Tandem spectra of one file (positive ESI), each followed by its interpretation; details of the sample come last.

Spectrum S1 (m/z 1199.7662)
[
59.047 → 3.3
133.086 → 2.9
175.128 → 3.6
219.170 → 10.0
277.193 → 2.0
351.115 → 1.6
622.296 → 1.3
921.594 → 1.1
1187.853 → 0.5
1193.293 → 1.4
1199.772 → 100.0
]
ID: Tentatively Antioxidant 1010, CC(C)(C)c1cc(CCC(=O)OCC(COC(=O)CCc2cc(C(C)(C)C)c(O)c(C(C)(C)C)c2)(COC(=O)CCc2cc(C(C)(C)C)c(O)c(C(C)(C)C)c2)COC(=O)CCc2cc(C(C)(C)C)c(O)c(C(C)(C)C)c2)cc(C(C)(C)C)c1O (C73H108O12, [M+Na]+). A better scan would help confirm this. RT 205 s.
Ranked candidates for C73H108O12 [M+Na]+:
- Antioxidant 1010, CC(C)(C)c1cc(CCC(=O)OCC(COC(=O)CCc2cc(C(C)(C)C)c(O)c(C(C)(C)C)c2)(COC(=O)CCc2cc(C(C)(C)C)c(O)c(C(C)(C)C)c2)COC(=O)CCc2cc(C(C)(C)C)c(O)c(C(C)(C)C)c2)cc(C(C)(C)C)c1O: 59%
- other: 41%
Fragment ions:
- 219.170: C13H24NaO+
- 1199.772: C73H108NaO12+ (precursor)

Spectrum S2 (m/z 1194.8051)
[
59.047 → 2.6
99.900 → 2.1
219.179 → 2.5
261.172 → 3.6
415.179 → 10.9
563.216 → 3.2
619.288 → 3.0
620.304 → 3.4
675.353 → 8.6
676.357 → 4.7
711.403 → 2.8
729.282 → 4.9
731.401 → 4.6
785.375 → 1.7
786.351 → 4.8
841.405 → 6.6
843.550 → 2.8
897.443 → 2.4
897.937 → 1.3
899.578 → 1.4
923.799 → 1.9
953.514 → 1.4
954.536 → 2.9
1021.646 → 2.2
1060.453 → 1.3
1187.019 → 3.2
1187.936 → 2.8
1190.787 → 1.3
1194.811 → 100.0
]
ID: Ion formula probably C73H112NO12+. This ion alone may not settle the call. RT 205 s.
Fragment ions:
- 415.179: C16H31O12+
- 675.353: C40H51O9+
- 676.357: C43H50NO6+
- 711.403: C41H59O10+
- 729.282: C41H45O12+
- 731.401: C40H59O12+
- 786.351: C44H52NO12+
- 841.405: C49H61O12+
- 843.550: C56H75O6+
- 899.578: C52H83O12+
- 954.536: C56H76NO12+
- 1021.646: C63H89O11+
- 1194.811: C73H112NO12+ (precursor)

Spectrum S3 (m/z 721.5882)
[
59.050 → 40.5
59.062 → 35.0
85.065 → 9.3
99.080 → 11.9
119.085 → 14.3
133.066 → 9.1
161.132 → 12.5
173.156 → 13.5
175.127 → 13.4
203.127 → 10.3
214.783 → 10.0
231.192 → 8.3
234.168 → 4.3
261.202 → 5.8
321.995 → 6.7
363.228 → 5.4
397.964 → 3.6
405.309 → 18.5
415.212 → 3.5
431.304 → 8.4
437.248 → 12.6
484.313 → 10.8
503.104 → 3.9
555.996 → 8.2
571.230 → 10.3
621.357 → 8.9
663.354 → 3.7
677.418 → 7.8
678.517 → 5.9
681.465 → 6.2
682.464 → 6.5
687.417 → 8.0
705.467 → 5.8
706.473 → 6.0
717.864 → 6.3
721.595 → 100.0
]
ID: Ion formula probably C51H77O2+. A better scan would help confirm this. RT 206 s.

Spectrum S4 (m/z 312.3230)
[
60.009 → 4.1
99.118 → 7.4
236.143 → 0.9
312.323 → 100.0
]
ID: Ion formula probably C20H42NO+. RT 209 s.
Fragment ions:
- 99.118: C7H15+
- 312.323: C20H42NO+ (precursor)

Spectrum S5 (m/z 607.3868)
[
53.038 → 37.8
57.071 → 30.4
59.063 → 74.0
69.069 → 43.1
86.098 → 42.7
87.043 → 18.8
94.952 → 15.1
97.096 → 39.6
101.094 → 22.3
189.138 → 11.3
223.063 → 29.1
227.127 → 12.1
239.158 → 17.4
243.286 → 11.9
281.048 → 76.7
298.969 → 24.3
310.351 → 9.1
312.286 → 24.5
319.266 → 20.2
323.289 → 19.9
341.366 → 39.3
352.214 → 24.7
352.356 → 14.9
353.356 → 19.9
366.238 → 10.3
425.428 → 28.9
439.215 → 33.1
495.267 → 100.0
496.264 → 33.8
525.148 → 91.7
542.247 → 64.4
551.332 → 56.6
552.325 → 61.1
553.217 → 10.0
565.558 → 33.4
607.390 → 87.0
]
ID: By mass alone: 87.043 C4H7O2+, 69.069 C5H9+, 57.071 C4H9+. Formula: undetermined. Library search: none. RT 210 s.

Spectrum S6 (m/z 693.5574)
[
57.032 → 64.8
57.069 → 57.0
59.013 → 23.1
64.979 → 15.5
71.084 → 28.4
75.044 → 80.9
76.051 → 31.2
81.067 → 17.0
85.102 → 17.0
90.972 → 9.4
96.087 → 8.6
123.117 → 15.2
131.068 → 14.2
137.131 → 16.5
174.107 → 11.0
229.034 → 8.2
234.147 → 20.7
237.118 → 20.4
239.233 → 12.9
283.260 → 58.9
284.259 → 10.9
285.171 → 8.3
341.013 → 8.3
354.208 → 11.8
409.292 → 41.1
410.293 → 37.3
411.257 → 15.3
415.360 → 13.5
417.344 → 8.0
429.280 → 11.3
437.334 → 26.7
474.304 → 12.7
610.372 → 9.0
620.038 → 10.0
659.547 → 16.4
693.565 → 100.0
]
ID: C40H78NaO7+; most likely C40H78O7 as [M+Na]+. No structure assigned. A better scan would help confirm this. RT 212 s.
Fragment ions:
- 57.032: C3H5O+
- 57.069: C4H9+
- 59.013: C2H3O2+
- 71.084: C5H11+
- 75.044: C3H7O2+
- 85.102: C6H13+
- 123.117: C9H15+
- 283.260: C18H35O2+
- 285.171: C15H25O5+
- 409.292: C22H42NaO5+
- 693.565: C40H78NaO7+ (precursor)

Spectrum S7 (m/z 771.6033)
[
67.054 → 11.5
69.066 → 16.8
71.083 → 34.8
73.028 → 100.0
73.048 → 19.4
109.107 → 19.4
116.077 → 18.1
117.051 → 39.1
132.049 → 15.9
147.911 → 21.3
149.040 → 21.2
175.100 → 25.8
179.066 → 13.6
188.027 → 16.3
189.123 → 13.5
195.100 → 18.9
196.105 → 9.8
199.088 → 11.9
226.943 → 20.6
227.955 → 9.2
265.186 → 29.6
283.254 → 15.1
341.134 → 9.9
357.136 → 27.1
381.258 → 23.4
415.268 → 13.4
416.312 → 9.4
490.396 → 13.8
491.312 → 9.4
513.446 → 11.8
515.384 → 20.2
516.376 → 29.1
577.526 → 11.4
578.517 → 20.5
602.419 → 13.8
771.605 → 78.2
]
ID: By mass alone: 73.028 C3H5O2+. Formula: undetermined. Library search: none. RT 214 s.

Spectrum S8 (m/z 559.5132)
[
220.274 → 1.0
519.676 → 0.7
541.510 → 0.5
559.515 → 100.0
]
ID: The ion is C34H68N2NaO2+. This ion alone may not settle the call. RT 215 s.

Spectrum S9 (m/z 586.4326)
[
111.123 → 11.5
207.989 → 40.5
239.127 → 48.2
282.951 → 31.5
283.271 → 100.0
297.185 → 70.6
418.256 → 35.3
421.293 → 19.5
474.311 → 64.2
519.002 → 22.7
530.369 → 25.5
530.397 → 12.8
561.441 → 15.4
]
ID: Ion formula probably C36H61NO3P+. A better scan would help confirm this. RT 216 s.

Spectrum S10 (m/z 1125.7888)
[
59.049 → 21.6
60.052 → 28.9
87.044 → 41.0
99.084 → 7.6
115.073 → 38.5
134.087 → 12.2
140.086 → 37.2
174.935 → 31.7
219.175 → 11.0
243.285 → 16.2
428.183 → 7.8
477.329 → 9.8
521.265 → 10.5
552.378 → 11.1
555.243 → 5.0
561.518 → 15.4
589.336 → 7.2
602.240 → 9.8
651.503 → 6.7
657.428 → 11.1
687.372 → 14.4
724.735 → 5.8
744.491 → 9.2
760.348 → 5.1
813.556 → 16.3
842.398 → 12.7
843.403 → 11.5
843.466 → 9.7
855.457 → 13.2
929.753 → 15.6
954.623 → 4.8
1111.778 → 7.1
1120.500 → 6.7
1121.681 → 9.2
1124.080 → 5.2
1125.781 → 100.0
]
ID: By mass alone: 87.044 C4H7O2+, 59.049 C3H7O+. Formula: undetermined. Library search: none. RT 217 s.

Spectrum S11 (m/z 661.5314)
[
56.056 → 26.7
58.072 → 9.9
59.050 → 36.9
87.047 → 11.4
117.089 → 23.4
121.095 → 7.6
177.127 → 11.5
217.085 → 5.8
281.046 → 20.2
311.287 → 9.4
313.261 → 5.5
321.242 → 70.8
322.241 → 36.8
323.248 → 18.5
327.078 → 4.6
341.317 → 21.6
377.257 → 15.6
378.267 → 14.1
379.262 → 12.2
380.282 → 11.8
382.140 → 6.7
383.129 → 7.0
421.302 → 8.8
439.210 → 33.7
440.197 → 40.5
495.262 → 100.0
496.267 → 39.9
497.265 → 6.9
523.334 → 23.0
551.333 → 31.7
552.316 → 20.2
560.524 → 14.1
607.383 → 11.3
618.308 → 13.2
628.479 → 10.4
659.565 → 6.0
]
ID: Ion formula probably C39H74NaO6+. A better scan would help confirm this. Some main peaks are unassigned, so the spectrum may be mixed. RT 220 s.

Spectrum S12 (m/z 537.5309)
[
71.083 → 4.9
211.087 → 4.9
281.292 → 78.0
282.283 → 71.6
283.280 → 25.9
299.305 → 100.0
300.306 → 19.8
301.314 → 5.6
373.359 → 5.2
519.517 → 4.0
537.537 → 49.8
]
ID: C34H69N2O2+; most likely C34H68N2O2 as [M+H]+. No structure assigned. A better scan would help confirm this. RT 221 s.
Ranked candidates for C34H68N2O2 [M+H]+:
- N-[2-(hexadecanoylamino)ethyl]hexadecanamide, CCCCCCCCCCCCCCCC(=O)NCCNC(=O)CCCCCCCCCCCCCCC: 45%
- other: 55%
Fragment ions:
- 281.292: C18H37N2+
- 299.305: C18H39N2O+
- 537.537: C34H69N2O2+ (precursor)

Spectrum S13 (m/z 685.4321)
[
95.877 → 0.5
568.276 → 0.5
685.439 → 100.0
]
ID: The ion is C42H63NaO4P+. This ion alone may not settle the call. RT 225 s.

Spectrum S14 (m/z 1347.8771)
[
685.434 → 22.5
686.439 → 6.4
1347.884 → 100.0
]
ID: The ion is C84H126NaO8P2+. This ion alone may not settle the call. RT 225 s.

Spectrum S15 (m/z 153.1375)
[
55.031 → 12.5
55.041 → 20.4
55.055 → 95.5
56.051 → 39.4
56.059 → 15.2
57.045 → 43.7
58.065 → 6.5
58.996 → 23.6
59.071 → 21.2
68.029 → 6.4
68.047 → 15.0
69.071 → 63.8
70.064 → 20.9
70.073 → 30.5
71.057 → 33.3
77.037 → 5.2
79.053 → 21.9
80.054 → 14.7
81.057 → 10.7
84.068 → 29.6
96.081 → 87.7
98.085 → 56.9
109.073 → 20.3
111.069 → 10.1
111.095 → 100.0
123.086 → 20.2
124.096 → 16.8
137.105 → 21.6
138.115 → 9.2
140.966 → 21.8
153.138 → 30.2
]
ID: The ion is C9H17N2+. RT 240 s.
Fragment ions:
- 55.055: C4H7+ loss of C5H10N2
- 56.051: C3H6N+ loss of C6H11N
- 57.045: C2H5N2+ loss of C7H12
- 58.065: C3H8N+ loss of C6H9N
- 69.071: C5H9+ loss of C4H8N2
- 70.064: C4H8N+ loss of C5H9N
- 77.037: C6H5+ loss of C3H12N2
- 79.053: C6H7+ loss of C3H10N2
- 96.081: C6H10N+ loss of C3H7N
- 137.105: C8H13N2+ loss of CH4
- 153.138: C9H17N2+ (precursor)

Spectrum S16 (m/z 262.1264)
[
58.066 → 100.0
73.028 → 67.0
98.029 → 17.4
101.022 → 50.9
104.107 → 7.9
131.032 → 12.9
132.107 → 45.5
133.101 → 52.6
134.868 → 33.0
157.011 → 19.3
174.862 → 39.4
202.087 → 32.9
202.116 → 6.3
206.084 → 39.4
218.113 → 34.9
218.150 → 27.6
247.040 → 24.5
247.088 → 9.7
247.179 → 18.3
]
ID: By mass alone: 133.101 C10H13+, 104.107 C5H14NO+, 73.028 C3H5O2+, 58.066 C3H8N+. Tentative formulas, best first: C11H20NO6+ (score 0.32, explains 43%). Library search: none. RT 242 s.

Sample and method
Sample origin: Antarctic bacteria
Instrument: Agilent QTOF
Dataset: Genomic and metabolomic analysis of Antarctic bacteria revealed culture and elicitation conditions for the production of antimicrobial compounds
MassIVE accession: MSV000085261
